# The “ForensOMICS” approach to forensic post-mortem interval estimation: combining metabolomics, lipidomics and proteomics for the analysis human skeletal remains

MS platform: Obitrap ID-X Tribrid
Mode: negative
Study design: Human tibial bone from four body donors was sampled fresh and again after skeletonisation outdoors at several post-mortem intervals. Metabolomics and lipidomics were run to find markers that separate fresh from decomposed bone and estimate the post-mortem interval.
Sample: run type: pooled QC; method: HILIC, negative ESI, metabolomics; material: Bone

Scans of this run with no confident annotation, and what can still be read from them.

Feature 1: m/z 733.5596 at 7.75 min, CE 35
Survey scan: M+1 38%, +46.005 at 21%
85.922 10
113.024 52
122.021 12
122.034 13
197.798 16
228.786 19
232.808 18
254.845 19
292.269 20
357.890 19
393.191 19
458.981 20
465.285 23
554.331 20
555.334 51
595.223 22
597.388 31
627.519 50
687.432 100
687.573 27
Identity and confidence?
Tentative composition C44H77O8-. A better scan would help confirm this. Much of the strong signal is not assigned to this ion.

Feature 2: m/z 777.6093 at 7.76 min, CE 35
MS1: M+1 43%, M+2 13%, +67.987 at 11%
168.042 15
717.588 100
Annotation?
A weak lead: PE-Cer 38:0;O2, C40H83N2O6P, [M+CH3COO]-.
Fragment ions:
  168.042: C4H11NO4P-
  717.588: C40H82N2O6P- loss of C2H4O2

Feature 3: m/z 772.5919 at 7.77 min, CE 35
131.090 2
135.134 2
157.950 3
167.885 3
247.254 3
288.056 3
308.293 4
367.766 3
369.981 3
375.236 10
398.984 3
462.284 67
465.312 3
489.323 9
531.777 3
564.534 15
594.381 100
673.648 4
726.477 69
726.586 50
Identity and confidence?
The ion is C43H82NO10-. Much of the strong signal is not assigned to this ion. The spectrum may be mixed.

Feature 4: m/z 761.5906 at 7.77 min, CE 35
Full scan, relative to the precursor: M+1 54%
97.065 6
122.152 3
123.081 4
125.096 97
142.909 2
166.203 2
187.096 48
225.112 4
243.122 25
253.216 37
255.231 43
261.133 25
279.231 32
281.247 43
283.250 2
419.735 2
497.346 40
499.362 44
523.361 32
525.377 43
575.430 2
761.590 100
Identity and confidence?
Tentative composition C46H81O8-.
Fragment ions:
  97.065: C6H9O-
  123.081: C8H11O-
  125.096: C8H13O-
  187.096: C9H15O4-
  225.112: C12H17O4-
  243.122: C12H19O5-
  253.216: C16H29O2-
  255.231: C16H31O2-
  261.133: C12H21O6-
  279.231: C18H31O2-
  281.247: C18H33O2-
  497.346: C28H49O7-
  499.362: C28H51O7-
  523.361: C30H51O7-
  525.377: C30H53O7-
  761.590: C46H81O8- (precursor)

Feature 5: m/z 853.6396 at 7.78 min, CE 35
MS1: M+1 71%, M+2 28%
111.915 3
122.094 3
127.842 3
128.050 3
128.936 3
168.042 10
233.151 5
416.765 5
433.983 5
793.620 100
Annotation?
A weak lead: PE-Cer 44:4;O2, C46H87N2O6P, [M+CH3COO]-. A better scan would help confirm this.
Fragment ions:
  168.042: C4H11NO4P-
  233.151: C10H21N2O4-
  793.620: C46H86N2O6P- loss of C2H4O2

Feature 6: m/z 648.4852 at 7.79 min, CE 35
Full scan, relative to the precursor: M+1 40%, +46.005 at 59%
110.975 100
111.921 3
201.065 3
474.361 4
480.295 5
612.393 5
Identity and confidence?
Formula candidates: C35H70NO7S- (79% of fragment height).

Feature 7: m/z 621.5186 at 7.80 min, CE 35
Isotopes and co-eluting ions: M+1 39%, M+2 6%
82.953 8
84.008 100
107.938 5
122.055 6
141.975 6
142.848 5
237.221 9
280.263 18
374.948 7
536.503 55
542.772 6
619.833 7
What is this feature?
Formula candidates: C37H69N2O5- (55% of fragment height).

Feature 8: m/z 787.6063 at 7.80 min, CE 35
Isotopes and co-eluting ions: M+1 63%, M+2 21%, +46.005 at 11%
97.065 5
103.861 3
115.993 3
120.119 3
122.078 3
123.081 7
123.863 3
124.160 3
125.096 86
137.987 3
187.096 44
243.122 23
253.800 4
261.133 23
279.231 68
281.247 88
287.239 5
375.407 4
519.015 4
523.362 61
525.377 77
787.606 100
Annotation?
Tentative composition C48H83O8-.
Fragment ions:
  97.065: C6H9O-
  123.081: C8H11O-
  125.096: C8H13O-
  187.096: C9H15O4-
  243.122: C12H19O5-
  261.133: C12H21O6-
  279.231: C18H31O2-
  281.247: C18H33O2-
  287.239: C20H31O-
  523.362: C30H51O7-
  525.377: C30H53O7-
  787.606: C48H83O8- (precursor)

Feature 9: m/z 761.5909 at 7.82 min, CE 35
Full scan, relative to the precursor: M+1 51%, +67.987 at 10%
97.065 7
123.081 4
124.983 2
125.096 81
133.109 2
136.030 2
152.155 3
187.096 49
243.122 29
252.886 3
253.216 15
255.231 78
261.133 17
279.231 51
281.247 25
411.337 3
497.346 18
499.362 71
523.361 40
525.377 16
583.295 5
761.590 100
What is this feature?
Tentative composition C46H81O8-.
Fragment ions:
  97.065: C6H9O-
  123.081: C8H11O-
  125.096: C8H13O-
  187.096: C9H15O4-
  243.122: C12H19O5-
  253.216: C16H29O2-
  255.231: C16H31O2-
  261.133: C12H21O6-
  279.231: C18H31O2-
  281.247: C18H33O2-
  497.346: C28H49O7-
  499.362: C28H51O7-
  523.361: C30H51O7-
  525.377: C30H53O7-
  761.590: C46H81O8- (precursor)

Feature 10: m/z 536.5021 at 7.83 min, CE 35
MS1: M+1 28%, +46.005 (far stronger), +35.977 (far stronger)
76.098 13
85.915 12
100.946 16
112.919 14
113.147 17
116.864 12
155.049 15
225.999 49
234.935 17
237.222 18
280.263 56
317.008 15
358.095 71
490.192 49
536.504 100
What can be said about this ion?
The ion is C34H66NO3-. Much of the strong signal is not assigned to this ion.

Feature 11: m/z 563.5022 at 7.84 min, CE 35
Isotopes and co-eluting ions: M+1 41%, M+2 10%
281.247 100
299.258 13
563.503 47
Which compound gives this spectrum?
Tentative composition C36H67O4-.
Fragment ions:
  281.247: C18H33O2-
  299.258: C18H35O3-
  563.503: C36H67O4- (precursor)

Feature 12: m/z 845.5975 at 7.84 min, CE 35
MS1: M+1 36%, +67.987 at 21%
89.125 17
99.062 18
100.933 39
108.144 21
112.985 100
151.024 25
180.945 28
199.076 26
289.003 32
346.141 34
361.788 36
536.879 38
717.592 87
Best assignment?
Tentative composition C43H87N2NaO10P-. Another ion of the same compound would help confirm this.
Fragment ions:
  112.985: C2H2NaO4-
  199.076: C13H11O2-

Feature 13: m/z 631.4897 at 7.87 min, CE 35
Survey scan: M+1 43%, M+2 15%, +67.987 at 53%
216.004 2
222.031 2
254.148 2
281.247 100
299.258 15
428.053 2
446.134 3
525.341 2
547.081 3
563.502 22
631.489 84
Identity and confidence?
C37H68NaO6-; most likely C36H68O4 as [M-H+HCOONa]-. No structure assigned. Another ion of the same compound would help confirm this.
Fragment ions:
  299.258: C18H35O3-
  631.489: C37H68NaO6- (precursor)

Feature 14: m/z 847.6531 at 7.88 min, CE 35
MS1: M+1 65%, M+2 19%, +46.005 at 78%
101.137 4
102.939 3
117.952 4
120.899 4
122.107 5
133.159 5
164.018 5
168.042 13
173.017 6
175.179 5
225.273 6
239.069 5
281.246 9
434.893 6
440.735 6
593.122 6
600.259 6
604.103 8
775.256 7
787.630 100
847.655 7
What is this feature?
Tentative composition C46H92N2O9P-. A better scan would help confirm this.
Fragment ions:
  168.042: C4H11NO4P-
  281.246: C18H33O2-
  787.630: C44H88N2O7P- loss of C2H4O2
  847.655: C46H92N2O9P- (precursor)

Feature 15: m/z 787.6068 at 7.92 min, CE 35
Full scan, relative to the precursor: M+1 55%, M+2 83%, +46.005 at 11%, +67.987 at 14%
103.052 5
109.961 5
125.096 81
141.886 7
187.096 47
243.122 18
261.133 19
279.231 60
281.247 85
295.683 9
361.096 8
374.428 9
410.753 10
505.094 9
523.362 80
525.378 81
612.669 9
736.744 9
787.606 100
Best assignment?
Tentative composition C48H83O8-.
Fragment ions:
  125.096: C8H13O-
  187.096: C9H15O4-
  243.122: C12H19O5-
  261.133: C12H21O6-
  279.231: C18H31O2-
  281.247: C18H33O2-
  523.362: C30H51O7-
  525.378: C30H53O7-
  787.606: C48H83O8- (precursor)
